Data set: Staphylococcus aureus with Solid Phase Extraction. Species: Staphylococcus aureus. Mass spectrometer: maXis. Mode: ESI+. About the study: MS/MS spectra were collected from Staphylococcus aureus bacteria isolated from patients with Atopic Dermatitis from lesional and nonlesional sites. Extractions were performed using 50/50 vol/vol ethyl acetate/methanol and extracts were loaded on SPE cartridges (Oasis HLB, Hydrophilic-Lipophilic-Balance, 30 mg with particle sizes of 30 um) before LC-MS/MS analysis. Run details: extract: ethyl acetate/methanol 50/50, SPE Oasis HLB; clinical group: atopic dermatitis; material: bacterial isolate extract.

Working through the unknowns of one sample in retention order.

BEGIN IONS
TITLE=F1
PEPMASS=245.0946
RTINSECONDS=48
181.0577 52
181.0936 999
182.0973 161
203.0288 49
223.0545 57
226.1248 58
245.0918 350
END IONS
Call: Ion formula probably C10H17N2O3S+. A better scan would help confirm this.

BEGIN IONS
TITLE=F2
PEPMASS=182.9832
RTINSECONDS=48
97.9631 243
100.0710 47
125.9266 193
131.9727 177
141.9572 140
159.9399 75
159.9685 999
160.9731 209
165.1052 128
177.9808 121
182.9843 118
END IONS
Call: Reads as inorganic or metal-containing ion. (p = 0.80)

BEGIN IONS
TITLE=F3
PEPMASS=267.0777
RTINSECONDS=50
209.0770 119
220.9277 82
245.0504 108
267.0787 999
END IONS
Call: Ion formula probably C10H16N2NaO3S+. This ion alone may not settle the call.

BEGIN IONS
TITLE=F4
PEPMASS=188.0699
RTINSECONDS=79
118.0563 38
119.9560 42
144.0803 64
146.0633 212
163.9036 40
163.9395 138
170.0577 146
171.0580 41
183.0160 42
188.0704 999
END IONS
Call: Ion formula C11H10NO2+; adduct and structure open.

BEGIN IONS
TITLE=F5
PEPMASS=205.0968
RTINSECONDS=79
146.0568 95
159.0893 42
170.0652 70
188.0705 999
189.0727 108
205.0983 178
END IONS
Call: [M+H]+ of C11H12N2O2, probably Tryptophan, NC(Cc1c[nH]c2ccccc12)C(=O)O. Likely class: Indoles and derivatives. A better scan would help confirm this. (p = 0.79).
Ranked candidates for C11H12N2O2 [M+H]+: Tryptophan, NC(Cc1c[nH]c2ccccc12)C(=O)O: 0.79; none of these: 0.21
Fragment ions: 159.0893: C10H11N2+ tryptophan immonium; 188.0705: C11H10NO2+; 205.0983: C11H13N2O2+ (precursor)

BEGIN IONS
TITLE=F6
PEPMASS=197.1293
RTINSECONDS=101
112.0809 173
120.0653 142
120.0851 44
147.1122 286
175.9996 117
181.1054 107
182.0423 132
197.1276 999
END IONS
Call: Ion formula probably C10H17N2O2+. A better scan would help confirm this.

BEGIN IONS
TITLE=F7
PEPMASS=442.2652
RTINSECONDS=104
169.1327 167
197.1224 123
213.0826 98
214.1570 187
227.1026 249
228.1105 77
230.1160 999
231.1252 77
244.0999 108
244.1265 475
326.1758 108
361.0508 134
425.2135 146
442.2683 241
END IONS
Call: Ion C20H36N5O6+, likely [M+H]+ of C20H35N5O6; structure open. A better scan would help confirm this. (p = 0.75).
Ranked candidates for C20H35N5O6 [M+H]+: CCC(C)C(N)C(=O)NC(C(=O)N1CCCC1C(=O)NC(CC(N)=O)C(=O)O)C(C)C (in silico): 0.08; CC(C)CC(N)C(=O)NC(C(=O)N1CCCC1C(=O)NC(CC(N)=O)C(=O)O)C(C)C (in silico): 0.04; none of these: 0.88
Fragment ions: 169.1327: C9H17N2O+; 197.1224: C5H17N4O4+; 213.0826: C4H13N4O6+; 214.1570: C15H20N+; 227.1026: C10H15N2O4+; 230.1160: C14H16NO2+; 442.2683: C20H36N5O6+ (precursor)

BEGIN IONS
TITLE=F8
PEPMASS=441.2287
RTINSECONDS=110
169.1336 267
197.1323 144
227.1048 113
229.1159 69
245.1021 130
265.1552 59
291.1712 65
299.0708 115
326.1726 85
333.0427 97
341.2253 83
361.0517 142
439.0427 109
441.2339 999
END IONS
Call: Ion C20H33N4O7+, likely [M+H]+ of C20H32N4O7; structure open. A better scan would help confirm this. (p = 0.85).
Fragment ions: 169.1336: C9H17N2O+; 197.1323: C15H17+; 227.1048: C15H15O2+; 245.1021: C11H17O6+; 291.1712: C16H23N2O3+; 441.2339: C20H33N4O7+ (precursor)

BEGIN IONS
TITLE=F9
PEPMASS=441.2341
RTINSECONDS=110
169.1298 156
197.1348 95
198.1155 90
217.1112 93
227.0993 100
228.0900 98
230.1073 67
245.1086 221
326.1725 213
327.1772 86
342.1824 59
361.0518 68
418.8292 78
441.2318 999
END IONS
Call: Ion C20H33N4O7+, likely [M+H]+ of C20H32N4O7; structure open. A better scan would help confirm this. (p = 0.87).
Fragment ions: 245.1086: C5H17N4O7+; 342.1824: C19H24N3O3+; 441.2318: C20H33N4O7+ (precursor)

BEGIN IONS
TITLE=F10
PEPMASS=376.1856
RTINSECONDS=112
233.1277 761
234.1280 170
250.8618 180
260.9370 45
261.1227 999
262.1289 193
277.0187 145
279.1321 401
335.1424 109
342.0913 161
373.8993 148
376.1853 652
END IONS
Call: [M+H]+ of C19H25N3O5; a weak lead is Pro-Tyr-Pro, O=C(NC(Cc1ccc(O)cc1)C(=O)N1CCCC1C(=O)O)C1CCCN1 or something close to it. (p = 0.50).
Ranked candidates for C19H25N3O5 [M+H]+: Pro-Tyr-Pro, O=C(NC(Cc1ccc(O)cc1)C(=O)N1CCCC1C(=O)O)C1CCCN1: 0.34; NC(Cc1ccc(OC(=O)C2CCCN2)cc1)C(=O)OC(=O)C1CCCN1: 0.18; Tyr-Pro-Pro, NC(Cc1ccc(O)cc1)C(=O)N1CCCC1C(=O)N1CCCC1C(=O)O: 0.03; none of these: 0.45
Fragment ions: 233.1277: C13H17N2O2+; 234.1280: C17H16N+; 261.1227: C14H17N2O3+; 279.1321: C14H19N2O4+; 376.1853: C19H26N3O5+ (precursor)

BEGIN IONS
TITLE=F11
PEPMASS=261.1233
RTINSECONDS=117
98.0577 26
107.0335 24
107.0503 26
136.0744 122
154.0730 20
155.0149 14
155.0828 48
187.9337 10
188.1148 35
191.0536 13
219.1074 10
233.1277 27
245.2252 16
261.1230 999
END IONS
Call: [M+H]+ of C14H16N2O3; a weak lead is cyclo(tyrosyl-prolyl), O=C1NC(Cc2ccc(O)cc2)C(=O)N2CCCC12 or something close to it. Likely class: Carboxylic acids and derivatives. A better scan would help confirm this. (p = 0.55).
Ranked candidates for C14H16N2O3 [M+H]+: cyclo(tyrosyl-prolyl), O=C1NC(Cc2ccc(O)cc2)C(=O)N2CCCC12: 0.35; none of these: 0.65
Fragment ions: 107.0503: C7H7O+; 136.0744: C8H10NO+; 233.1277: C13H17N2O2+; 261.1230: C14H17N2O3+ (precursor)

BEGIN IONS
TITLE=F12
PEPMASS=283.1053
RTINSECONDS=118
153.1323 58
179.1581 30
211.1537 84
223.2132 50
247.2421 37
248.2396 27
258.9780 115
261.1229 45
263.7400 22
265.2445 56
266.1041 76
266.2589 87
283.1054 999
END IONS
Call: Ion formula C14H16N2NaO3+; adduct and structure open. This ion alone may not settle the call.

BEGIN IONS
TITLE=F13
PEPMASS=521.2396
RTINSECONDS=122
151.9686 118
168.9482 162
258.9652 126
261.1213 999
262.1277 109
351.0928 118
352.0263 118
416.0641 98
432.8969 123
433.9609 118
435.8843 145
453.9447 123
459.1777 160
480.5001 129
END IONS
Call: Ion formula C28H33N4O6+; adduct and structure open. A better scan would help confirm this.

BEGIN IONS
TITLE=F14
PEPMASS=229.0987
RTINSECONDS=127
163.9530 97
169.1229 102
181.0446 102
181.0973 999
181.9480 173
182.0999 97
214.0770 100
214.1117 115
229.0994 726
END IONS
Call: Ion C10H17N2O2S+, likely [M+H]+ of C10H16N2O2S; structure open. A better scan would help confirm this. (p = 0.90).
Ranked candidates for C10H16N2O2S [M+H]+: cyclo(methionylpropyl), CSCCC1NC(=O)C2CCCN2C1=O: 0.23; none of these: 0.77
Fragment ions: 169.1229: C10H17O2+; 181.0973: C9H13N2O2+; 229.0994: C10H17N2O2S+ (precursor)

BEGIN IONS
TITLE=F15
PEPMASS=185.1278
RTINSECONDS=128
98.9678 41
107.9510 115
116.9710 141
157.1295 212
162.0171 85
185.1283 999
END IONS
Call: Ion formula probably C9H17N2O2+. A better scan would help confirm this.
